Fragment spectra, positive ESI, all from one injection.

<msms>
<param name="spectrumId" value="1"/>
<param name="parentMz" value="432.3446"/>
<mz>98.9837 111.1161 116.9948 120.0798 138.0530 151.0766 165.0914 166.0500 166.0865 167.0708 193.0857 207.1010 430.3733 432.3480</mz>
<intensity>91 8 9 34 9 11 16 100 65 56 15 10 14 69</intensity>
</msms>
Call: [M+H]+ of C27H45NO3; probably N-Stearoyl phenylalanine, CCCCCCCCCCCCCCCCCC(=O)NC(Cc1ccccc1)C(=O)O or a near isomer. (p = 0.83). Retention time: 8.1 min.
Annotated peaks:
- 432.3480: C27H46NO3+ precursor
- 207.1010: C12H15O3+
- 193.0857: C11H13O3+
- 167.0708: C9H11O3+
- 166.0865: C9H12NO2+
- 166.0500: C8H8NO3+
- 165.0914: C10H13O2+
- 120.0798: C8H10N+
- 111.1161: C8H15+
Ranked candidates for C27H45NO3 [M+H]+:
- N-Stearoyl phenylalanine, CCCCCCCCCCCCCCCCCC(=O)NC(Cc1ccccc1)C(=O)O: 0.36
- something else: 0.64

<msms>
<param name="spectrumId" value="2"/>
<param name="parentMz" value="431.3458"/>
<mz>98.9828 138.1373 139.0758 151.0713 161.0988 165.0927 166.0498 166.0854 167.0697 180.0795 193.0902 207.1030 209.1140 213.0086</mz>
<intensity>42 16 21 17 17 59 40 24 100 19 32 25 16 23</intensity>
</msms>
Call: By mass alone: 139.0758 C8H11O2+. Retention time: 8.1 min.

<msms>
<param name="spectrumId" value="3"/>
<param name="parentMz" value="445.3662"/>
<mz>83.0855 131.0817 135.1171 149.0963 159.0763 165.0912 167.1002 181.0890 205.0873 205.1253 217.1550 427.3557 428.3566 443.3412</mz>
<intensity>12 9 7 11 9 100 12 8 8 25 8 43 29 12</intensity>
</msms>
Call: Tentative composition C29H49O3+. (p = 0.57). Retention time: 8.1 min.
Annotated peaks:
- 427.3557: C29H47O2+ loss of H2O
- 165.0912: C10H13O2+
- 149.0963: C10H13O+
- 135.1171: C10H15+
- 83.0855: C6H11+

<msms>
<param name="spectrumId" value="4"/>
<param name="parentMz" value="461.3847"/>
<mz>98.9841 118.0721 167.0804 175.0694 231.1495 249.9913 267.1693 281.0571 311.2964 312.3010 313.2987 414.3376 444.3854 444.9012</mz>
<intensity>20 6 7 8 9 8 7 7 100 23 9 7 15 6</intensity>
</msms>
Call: Tentative composition C26H53O6+. This scan alone may not settle the call. Retention time: 8.2 min.

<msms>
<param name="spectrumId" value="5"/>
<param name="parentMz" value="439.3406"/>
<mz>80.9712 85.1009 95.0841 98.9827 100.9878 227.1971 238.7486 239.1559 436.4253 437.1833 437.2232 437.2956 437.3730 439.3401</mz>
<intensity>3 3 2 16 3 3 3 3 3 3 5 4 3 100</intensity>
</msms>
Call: Tentative composition C24H48NaO5+. Another ion of the same compound would help confirm this. Retention time: 8.2 min.

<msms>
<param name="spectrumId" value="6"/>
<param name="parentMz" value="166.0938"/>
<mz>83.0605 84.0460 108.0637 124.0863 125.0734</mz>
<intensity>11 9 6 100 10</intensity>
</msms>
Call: By mass alone: 124.0863 C6H10N3+, 83.0605 C4H7N2+. Retention time: 8.2 min.

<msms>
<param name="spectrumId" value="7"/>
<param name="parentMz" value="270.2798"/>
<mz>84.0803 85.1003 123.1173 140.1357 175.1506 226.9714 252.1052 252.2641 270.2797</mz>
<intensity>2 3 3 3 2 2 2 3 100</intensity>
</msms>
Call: Tentative composition C17H36NO+. Retention time: 8.3 min.

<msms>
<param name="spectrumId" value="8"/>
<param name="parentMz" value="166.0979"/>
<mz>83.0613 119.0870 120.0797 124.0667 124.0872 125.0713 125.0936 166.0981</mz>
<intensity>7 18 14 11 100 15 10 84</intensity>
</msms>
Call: C8H12N3O+; most likely C8H11N3O as [M+H]+. No structure assigned. (p = 0.83). Retention time: 8.3 min.
Annotated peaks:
- 166.0981: C8H12N3O+ precursor
- 125.0713: C6H9N2O+ loss of C2H3N
- 124.0872: C6H10N3+ loss of C2H2O

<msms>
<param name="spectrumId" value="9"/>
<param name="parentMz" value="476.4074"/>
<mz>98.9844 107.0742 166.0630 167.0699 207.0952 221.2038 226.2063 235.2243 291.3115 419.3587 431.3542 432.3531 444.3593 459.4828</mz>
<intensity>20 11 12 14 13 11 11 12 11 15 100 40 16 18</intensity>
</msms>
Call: Tentative composition C28H55NNaO3+. Another ion of the same compound would help confirm this. Retention time: 8.3 min.

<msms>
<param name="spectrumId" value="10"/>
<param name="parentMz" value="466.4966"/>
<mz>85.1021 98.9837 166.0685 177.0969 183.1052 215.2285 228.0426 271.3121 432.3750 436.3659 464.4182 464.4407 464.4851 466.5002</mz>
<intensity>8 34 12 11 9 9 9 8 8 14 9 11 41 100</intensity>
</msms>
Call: Tentative composition C31H64NO+. This scan alone may not settle the call. Retention time: 8.3 min.

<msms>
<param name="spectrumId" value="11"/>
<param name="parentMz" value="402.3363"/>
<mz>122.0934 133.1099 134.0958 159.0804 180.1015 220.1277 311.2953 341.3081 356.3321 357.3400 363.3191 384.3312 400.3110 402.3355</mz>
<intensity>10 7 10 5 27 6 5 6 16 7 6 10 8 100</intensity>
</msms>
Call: Tentative composition C26H44NO2+. Retention time: 8.4 min.

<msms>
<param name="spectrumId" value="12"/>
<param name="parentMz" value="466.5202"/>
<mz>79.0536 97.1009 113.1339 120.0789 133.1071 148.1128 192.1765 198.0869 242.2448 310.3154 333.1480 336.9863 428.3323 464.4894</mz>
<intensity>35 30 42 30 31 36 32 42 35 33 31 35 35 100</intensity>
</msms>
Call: By mass alone: 97.1009 C7H13+, 79.0536 C6H7+. Retention time: 8.4 min.

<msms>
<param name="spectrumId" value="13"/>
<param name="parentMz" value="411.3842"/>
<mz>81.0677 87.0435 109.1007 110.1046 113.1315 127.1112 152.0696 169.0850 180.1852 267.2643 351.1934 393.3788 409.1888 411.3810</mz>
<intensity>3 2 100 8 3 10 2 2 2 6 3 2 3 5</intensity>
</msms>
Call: C26H51O3+; most likely C26H50O3 as [M+H]+. No structure assigned. This scan alone may not settle the call. (p = 0.70). Retention time: 8.4 min.
Annotated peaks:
- 411.3810: C26H51O3+ precursor
- 127.1112: C8H15O+
- 109.1007: C8H13+
Ranked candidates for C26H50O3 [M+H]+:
- 4-(oxolan-2-yl)butan-2-yl octadecanoate, CCCCCCCCCCCCCCCCCC(=O)OC(C)CCC1CCCO1: 0.11
- something else: 0.89

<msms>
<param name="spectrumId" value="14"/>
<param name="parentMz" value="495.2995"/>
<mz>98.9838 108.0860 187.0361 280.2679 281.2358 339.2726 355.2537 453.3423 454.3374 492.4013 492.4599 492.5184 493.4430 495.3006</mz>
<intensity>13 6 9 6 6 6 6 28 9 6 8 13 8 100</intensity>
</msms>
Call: The ion is C29H45NaO3P+. Another ion of the same compound would help confirm this. Retention time: 8.4 min.

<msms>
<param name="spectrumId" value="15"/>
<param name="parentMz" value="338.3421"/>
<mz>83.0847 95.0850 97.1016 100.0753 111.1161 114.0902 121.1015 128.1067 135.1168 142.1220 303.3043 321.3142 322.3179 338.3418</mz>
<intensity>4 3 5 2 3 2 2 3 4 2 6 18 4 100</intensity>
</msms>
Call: A weak lead: FA 22:1 amide, C22H43NO, [M+H]+. (p = 0.51). Retention time: 8.4 min.
Annotated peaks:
- 338.3418: C22H44NO+ precursor
- 321.3142: C22H41O+ loss of NH3
- 303.3043: C22H39+ loss of H2O + NH3
- 142.1220: C8H16NO+
- 135.1168: C10H15+
- 128.1067: C7H14NO+
- 121.1015: C9H13+
- 114.0902: C6H12NO+
- 111.1161: C8H15+
- 100.0753: C5H10NO+
- 97.1016: C7H13+
- 95.0850: C7H11+
- 83.0847: C6H11+

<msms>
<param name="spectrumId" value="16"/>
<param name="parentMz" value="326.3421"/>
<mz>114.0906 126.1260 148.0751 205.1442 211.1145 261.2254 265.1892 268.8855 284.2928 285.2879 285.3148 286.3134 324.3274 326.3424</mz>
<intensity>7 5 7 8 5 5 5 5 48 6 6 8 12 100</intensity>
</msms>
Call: Tentative composition C21H44NO+. Retention time: 8.5 min.

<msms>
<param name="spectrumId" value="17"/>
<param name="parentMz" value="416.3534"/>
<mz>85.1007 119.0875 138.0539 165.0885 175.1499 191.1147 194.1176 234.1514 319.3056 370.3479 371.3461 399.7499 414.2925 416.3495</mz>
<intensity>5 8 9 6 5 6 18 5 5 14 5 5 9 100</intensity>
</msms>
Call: Tentative composition C27H46NO2+. Retention time: 8.5 min.

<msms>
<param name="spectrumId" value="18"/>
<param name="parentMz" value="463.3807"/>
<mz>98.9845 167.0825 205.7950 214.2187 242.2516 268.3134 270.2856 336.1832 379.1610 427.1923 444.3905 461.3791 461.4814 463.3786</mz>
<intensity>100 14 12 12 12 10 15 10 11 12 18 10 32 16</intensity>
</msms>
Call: Tentative composition C29H51O4+. This scan alone may not settle the call. Some main peaks are unassigned, so the spectrum may be mixed. Retention time: 8.6 min.

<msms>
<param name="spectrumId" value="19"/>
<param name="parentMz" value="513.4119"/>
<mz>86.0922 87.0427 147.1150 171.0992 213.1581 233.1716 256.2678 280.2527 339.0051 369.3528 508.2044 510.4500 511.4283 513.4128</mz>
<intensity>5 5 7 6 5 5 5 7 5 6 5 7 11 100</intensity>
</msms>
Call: Tentative composition C28H58NaO6+. Another ion of the same compound would help confirm this. Retention time: 8.6 min.

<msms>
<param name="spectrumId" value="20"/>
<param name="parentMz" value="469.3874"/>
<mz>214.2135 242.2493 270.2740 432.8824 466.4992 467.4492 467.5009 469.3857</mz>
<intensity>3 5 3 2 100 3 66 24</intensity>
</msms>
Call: Tentative composition C26H54NaO5+. Another ion of the same compound would help confirm this. Some main peaks are unassigned, so the spectrum may be mixed. Retention time: 8.6 min.

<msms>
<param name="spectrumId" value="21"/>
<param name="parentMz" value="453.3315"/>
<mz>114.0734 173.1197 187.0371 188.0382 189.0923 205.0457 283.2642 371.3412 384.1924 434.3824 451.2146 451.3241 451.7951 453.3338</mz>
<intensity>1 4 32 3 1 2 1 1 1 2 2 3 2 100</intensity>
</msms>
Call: Tentative composition C28H46NaO3+. Another ion of the same compound would help confirm this. (p = 0.70). Retention time: 8.6 min.
Annotated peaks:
- 453.3338: C28H46NaO3+ precursor
- 187.0371: C9H8NaO3+

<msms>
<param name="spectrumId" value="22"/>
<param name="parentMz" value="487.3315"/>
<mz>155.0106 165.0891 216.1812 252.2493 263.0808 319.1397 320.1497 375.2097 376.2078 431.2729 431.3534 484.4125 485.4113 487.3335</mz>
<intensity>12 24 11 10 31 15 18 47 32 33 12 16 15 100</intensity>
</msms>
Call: Tentative composition C30H48O3P+. This scan alone may not settle the call. Retention time: 8.6 min.

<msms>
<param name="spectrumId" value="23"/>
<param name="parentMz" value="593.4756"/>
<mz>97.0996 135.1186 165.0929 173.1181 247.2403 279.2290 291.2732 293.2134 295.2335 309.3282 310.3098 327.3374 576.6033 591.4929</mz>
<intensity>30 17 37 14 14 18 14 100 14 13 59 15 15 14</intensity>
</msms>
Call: Tentative composition C36H65O6+. This scan alone may not settle the call. Some main peaks are unassigned, so the spectrum may be mixed. Retention time: 8.7 min.

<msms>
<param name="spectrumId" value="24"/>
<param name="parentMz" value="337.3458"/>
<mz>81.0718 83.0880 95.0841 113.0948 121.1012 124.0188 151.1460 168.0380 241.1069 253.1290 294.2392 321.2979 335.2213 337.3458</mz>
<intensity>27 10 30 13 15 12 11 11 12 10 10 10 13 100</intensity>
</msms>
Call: By mass alone: 121.1012 C9H13+. Retention time: 8.7 min.

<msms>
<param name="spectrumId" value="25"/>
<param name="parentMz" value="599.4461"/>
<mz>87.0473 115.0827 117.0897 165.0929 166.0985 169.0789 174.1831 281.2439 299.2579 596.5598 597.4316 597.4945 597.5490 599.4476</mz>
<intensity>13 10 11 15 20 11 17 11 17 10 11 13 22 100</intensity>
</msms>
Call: Tentative composition C32H64NaO8+. This scan alone may not settle the call. Retention time: 8.7 min.

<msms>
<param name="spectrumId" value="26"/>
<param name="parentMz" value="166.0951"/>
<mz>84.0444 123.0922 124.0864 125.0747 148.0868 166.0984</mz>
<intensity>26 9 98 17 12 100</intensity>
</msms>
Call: C8H12N3O+; most likely C8H11N3O as [M+H]+. No structure assigned. (p = 0.89). Retention time: 8.7 min.
Annotated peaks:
- 166.0984: C8H12N3O+ precursor
- 148.0868: C8H10N3+ loss of H2O
- 124.0864: C6H10N3+ loss of C2H2O
- 123.0922: C7H11N2+ loss of HNCO
- 84.0444: C4H6NO+ loss of C4H6N2
Ranked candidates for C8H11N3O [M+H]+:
- CC(=O)Nc1ccc(C)c(N)n1 (in silico): 0.08
- CC(=O)Nc1cc(C)cc(N)n1 (in silico): 0.04
- CC(=O)Nc1nc(N)ccc1C (in silico): 0.03
- something else: 0.85

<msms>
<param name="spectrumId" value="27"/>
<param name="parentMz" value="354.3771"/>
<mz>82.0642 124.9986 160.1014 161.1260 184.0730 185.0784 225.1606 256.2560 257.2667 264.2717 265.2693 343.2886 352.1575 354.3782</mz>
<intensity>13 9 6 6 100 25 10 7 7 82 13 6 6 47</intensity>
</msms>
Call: By mass alone: 82.0642 C5H8N+. Retention time: 8.7 min.

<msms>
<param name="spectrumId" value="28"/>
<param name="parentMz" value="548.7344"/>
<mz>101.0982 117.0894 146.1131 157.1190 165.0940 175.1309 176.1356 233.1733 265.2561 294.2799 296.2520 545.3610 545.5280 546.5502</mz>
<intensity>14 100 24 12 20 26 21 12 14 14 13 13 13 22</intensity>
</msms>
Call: Unknown. Retention time: 8.8 min.

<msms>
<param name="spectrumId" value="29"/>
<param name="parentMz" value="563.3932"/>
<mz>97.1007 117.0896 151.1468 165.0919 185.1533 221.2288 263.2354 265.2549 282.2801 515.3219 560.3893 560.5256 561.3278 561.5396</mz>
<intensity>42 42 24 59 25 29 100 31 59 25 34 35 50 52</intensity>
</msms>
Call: Tentative composition C33H55O7+. Retention time: 8.9 min.

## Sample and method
Organism or sample type: Homo sapiens
Instrument: maXis
Study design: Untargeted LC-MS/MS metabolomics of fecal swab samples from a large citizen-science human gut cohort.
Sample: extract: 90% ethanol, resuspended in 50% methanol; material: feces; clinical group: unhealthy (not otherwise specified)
Title: AmericanGut3K dataset
Accession: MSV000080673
